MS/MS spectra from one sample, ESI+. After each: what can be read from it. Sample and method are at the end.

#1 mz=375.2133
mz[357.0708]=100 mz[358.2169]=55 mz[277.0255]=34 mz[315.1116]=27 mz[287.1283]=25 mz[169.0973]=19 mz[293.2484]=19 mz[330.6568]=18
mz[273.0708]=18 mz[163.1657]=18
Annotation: Low-mass fragments fit 169.0973 C8H13N2O2+. tR 2.5 min.

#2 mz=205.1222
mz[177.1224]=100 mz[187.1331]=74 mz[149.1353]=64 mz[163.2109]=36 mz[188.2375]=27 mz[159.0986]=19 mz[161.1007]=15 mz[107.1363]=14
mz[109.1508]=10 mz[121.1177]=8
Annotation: Composition C13H17O2+; not identified further. A better scan would help confirm this. Much of the strong signal is not assigned to this ion. tR 3.0 min.

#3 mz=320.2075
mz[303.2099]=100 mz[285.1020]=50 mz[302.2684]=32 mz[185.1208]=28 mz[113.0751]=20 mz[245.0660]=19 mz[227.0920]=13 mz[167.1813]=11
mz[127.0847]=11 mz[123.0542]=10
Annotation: Ion formula probably C15H30NO6+. A better scan would help confirm this. Much of the strong signal is not assigned to this ion. tR 3.4 min.

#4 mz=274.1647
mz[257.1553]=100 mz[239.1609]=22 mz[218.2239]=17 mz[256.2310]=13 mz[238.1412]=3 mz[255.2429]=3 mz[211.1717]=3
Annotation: Composition C13H24NO5+; not identified further. A better scan would help confirm this. Much of the strong signal is not assigned to this ion. tR 3.7 min.

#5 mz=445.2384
mz[445.2403]=100[C20H38NaO9+ precursor] mz[371.2056]=29 mz[253.1411]=26[C12H22NaO4+ (C8H16O5 lost)] mz[195.0994]=24[C9H16NaO3+] mz[181.0838]=17[C8H14NaO3+] mz[313.1621]=17[C14H26NaO6+ (C6H12O3 lost)] mz[385.2556]=16 mz[239.1255]=11[C11H20NaO4+]
mz[313.1986]=11[C15H30NaO5+ (C5H8O4 lost)] mz[311.1827]=11[C15H28NaO5+ (C5H10O4 lost)]
Annotation: Ion formula probably C20H38NaO9+. tR 3.9 min.

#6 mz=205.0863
mz[205.0862]=100[C12H13O3+ precursor] mz[149.0599]=54[C9H9O2+ (C3H4O lost)] mz[177.0916]=35[C11H13O2+ (CO lost)] mz[164.9207]=31 mz[177.1278]=25 mz[159.0805]=22[C11H11O+ (CH2O2 lost)] mz[187.1119]=21 mz[135.0806]=20[C9H11O+ (C3H2O2 lost)]
mz[163.1119]=20 mz[177.0552]=13[C10H9O3+ (C2H4 lost)]
Annotation: Ion formula probably C12H13O3+. tR 4.2 min.

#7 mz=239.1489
mz[133.0860]=100[C6H13O3+ (piece *CCOCCOCCO)] mz[123.1168]=25[C9H15+ (CH8O6 lost)] mz[239.1519]=20 mz[140.1436]=15 mz[166.0863]=13 mz[151.0729]=12 mz[207.0743]=12 mz[138.1278]=11
mz[177.1121]=10[C8H17O4+ (piece *CCOCCOCCOCCO)] mz[166.1225]=9
Annotation: Likely pentaethylene glycol, OCCOCCOCCOCCOCCO (C10H22O6, [M+H]+). Class: Organooxygen compounds. tR 4.5 min.
Structure candidates for C10H22O6 [M+H]+, most likely first: pentaethylene glycol, OCCOCCOCCOCCOCCO 0.73; something else 0.27

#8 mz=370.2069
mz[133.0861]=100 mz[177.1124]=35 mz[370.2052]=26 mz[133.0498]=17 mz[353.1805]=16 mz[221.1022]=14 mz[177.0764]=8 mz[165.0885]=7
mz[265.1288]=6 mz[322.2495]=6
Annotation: Formula candidates: C15H32NO9+ 0.84. Top candidate: [M+NH4]+ of C15H28O9. If C15H32NO9+: assigned ions: 353.1805 C15H29O9+, 265.1288 C11H21O7+, 221.1022 C9H17O6+, 177.1124 C8H17O4+, 177.0764 C7H13O5+, 133.0861 C6H13O3+, 133.0498 C5H9O4+. Losses from the precursor: NH3 to 353.1805. tR 4.9 min.

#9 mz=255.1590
mz[195.1381]=100[C12H19O2+ (C2H4O2 lost)] mz[123.1168]=14[C9H15+ (C5H8O4 lost)] mz[138.1279]=11 mz[166.0862]=8 mz[237.1482]=7[C14H21O3+ (H2O lost)] mz[182.1542]=7 mz[156.1383]=7 mz[139.0743]=6
mz[181.0842]=6 mz[109.1011]=5[C8H13+ (C6H10O4 lost)]
Annotation: Ion formula probably C14H23O4+. tR 4.9 min.

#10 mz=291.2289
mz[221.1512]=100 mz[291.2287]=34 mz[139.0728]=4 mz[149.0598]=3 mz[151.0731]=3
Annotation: Formula candidates: C17H32NaO2+ 0.10. tR 5.4 min.

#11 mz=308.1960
mz[308.1988]=100[C16H26N3O3+ precursor] mz[207.1132]=91[C11H15N2O2+ (C5H11NO lost)] mz[208.1166]=67 mz[221.1175]=61[C13H17O3+ (C3H9N3 lost)] mz[224.1396]=60[C11H18N3O2+ (C5H8O lost)] mz[253.1437]=58 mz[263.2007]=39 mz[225.1431]=34
mz[245.1905]=31 mz[119.0492]=28[C8H7O+ (C8H19N3O2 lost)]
Annotation: Ion formula probably C16H26N3O3+. A better scan would help confirm this. tR 6.9 min.

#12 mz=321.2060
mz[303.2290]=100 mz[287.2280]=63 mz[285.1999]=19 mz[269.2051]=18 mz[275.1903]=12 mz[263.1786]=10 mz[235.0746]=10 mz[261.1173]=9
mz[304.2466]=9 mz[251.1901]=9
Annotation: Composition C19H29O4+; not identified further. A better scan would help confirm this. Much of the strong signal is not assigned to this ion. tR 6.9 min.

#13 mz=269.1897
mz[269.1905]=100[C19H25O+ precursor] mz[213.1278]=13[C15H17O+ (C4H8 lost)] mz[227.1436]=11[C16H19O+ (C3H6 lost)] mz[197.1330]=6[C15H17+ (C4H8O lost)] mz[123.1170]=4[C9H15+ (C10H10O lost)] mz[109.1012]=4[C8H13+ (C11H12O lost)] mz[251.1844]=4 mz[195.1384]=3
mz[161.0965]=3[C11H13O+ (C8H12 lost)] mz[241.1954]=2[C18H25+ (CO lost)]
Annotation: Ion formula probably C19H25O+. tR 7.0 min.

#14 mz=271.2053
mz[271.2057]=100[C19H27O+ precursor] mz[149.0598]=10 mz[253.1953]=8[C19H25+ (H2O lost)] mz[145.1014]=7[C11H13+ (C8H14O lost)] mz[215.1433]=5[C15H19O+ (C4H8 lost)] mz[187.1118]=4[C13H15O+ (C6H12 lost)] mz[243.1746]=4[C17H23O+ (C2H4 lost)] mz[109.1011]=4[C8H13+ (C11H14O lost)]
mz[243.2108]=4[C18H27+ (CO lost)] mz[161.0963]=3[C11H13O+ (C8H14 lost)]
Annotation: Composition C19H27O+; not identified further. tR 7.3 min.

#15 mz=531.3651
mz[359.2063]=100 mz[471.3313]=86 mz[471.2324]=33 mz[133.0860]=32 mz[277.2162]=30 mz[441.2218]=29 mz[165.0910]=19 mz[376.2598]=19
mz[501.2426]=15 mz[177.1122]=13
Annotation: Low-mass fragments fit 133.0860 C6H13O3+. Commonly read as 133.0860 (polyethylene glycol unit), though other structures fit. tR 7.4 min.

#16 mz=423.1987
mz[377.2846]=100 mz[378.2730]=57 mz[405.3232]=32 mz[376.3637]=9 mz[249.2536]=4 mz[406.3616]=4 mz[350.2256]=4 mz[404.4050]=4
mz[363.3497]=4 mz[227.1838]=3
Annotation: Composition C20H32NaO8+; not identified further. Another ion of the same compound would help confirm this. Much of the strong signal is not assigned to this ion. tR 7.4 min.

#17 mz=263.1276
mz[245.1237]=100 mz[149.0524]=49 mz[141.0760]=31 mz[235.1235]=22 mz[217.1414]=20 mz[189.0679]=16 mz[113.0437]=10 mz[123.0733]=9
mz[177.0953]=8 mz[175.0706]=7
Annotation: Composition C15H19O4+; not identified further. A better scan would help confirm this. Much of the strong signal is not assigned to this ion. tR 7.4 min.

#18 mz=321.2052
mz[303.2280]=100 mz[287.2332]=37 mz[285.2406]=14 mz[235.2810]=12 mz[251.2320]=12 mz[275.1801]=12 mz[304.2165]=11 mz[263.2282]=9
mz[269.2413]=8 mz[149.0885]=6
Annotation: Composition C19H29O4+; not identified further. A better scan would help confirm this. Much of the strong signal is not assigned to this ion. tR 8.1 min.

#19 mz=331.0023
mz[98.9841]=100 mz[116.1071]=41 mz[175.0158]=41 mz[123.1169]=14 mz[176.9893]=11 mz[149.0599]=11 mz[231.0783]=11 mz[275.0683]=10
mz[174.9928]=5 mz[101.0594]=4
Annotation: Low-mass fragments fit 123.1169 C9H15+, 116.1071 C6H14NO+. tR 8.1 min.

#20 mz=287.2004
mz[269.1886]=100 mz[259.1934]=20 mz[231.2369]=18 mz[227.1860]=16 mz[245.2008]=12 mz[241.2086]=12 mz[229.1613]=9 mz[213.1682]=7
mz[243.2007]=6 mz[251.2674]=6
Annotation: Likely formula C19H26O2 ([M+H]+, ion C19H27O2+). tR 8.3 min.

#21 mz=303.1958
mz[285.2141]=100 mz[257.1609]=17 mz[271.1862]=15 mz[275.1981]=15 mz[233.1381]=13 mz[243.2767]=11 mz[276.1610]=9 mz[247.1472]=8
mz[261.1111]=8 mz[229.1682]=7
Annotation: Composition C19H27O3+; not identified further. A better scan would help confirm this. Much of the strong signal is not assigned to this ion. tR 8.5 min.

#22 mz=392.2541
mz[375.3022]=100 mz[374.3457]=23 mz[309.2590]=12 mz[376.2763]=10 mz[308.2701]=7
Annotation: Composition C21H34N3O4+; not identified further. A better scan would help confirm this. Much of the strong signal is not assigned to this ion. tR 8.8 min.

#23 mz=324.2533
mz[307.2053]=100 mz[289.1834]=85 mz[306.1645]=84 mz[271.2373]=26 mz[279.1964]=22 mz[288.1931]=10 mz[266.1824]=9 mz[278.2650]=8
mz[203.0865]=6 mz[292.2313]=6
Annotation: Ion formula probably C19H34NO3+. Much of the strong signal is not assigned to this ion. tR 8.9 min.

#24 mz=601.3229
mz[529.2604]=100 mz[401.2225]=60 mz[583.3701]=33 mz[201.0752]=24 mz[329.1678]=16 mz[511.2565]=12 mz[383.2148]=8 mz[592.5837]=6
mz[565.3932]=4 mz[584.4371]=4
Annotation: Composition C30H49O12+; not identified further. A better scan would help confirm this. tR 8.9 min.

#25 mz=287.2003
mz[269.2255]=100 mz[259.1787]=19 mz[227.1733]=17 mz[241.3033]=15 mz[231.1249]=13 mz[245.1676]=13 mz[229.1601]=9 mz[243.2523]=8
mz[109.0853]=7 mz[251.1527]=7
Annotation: Composition C19H27O2+; not identified further. A better scan would help confirm this. Much of the strong signal is not assigned to this ion. tR 9.4 min.

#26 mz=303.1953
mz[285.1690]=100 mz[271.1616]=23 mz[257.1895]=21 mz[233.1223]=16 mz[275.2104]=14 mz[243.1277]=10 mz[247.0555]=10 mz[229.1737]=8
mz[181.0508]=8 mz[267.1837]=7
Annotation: Ion formula probably C19H27O3+. Much of the strong signal is not assigned to this ion. tR 9.5 min.

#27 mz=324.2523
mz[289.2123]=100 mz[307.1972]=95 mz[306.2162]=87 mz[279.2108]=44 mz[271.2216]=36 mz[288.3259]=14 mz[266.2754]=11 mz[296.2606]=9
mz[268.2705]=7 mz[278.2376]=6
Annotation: Ion formula probably C19H34NO3+. A better scan would help confirm this. Much of the strong signal is not assigned to this ion. tR 9.9 min.

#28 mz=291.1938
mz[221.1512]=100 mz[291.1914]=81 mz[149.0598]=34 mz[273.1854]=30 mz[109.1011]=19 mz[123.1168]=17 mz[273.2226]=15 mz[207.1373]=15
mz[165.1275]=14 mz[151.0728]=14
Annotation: Low-mass fragments fit 165.1275 C11H17O+, 123.1168 C9H15+, 109.1011 C8H13+. tR 9.9 min.

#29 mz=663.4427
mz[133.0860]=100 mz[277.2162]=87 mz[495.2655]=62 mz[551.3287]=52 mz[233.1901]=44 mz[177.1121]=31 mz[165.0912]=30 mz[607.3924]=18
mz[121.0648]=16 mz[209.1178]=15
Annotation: Formula candidates: C33H63N2O11+ 0.09. Low-mass fragments fit 133.0860 C6H13O3+, 121.0648 C8H9O+. Commonly read as 133.0860 (polyethylene glycol unit), though other structures fit. tR 10.0 min.

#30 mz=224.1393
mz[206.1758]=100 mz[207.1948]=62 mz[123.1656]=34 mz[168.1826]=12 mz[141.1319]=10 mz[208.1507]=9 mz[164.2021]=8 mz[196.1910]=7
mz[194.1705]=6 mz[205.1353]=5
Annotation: Composition C11H18N3O2+; not identified further. A better scan would help confirm this. Much of the strong signal is not assigned to this ion. tR 10.2 min.

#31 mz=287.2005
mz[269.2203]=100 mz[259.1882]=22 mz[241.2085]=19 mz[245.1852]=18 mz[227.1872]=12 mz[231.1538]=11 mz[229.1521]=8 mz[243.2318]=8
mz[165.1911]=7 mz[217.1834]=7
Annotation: Composition C19H27O2+; not identified further. Another ion of the same compound would help confirm this. Much of the strong signal is not assigned to this ion. tR 10.4 min.

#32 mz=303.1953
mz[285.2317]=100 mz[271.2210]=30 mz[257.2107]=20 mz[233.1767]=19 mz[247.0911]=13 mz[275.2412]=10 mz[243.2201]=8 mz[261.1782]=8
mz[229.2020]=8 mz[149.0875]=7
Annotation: Composition C19H27O3+; not identified further. A better scan would help confirm this. Much of the strong signal is not assigned to this ion. tR 10.5 min.

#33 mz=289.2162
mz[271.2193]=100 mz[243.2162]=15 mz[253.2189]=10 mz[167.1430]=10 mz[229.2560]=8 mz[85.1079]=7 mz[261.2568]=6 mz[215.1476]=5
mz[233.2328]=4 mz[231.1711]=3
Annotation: Ion formula probably C19H29O2+. A better scan would help confirm this. Much of the strong signal is not assigned to this ion. tR 10.6 min.

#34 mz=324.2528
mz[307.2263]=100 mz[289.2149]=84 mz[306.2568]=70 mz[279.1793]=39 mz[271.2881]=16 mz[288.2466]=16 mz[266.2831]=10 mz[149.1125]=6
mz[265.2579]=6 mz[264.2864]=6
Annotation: Composition C19H34NO3+; not identified further. tR 11.0 min.

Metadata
Source: Homo sapiens
Instrument: LTQ Orbitrap Velos
Time: 36 h
Method: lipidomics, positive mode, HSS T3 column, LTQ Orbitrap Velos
Treatment: icMERS-CoV infection
Extract: MPLEx chloroform phase (lipids)
Material: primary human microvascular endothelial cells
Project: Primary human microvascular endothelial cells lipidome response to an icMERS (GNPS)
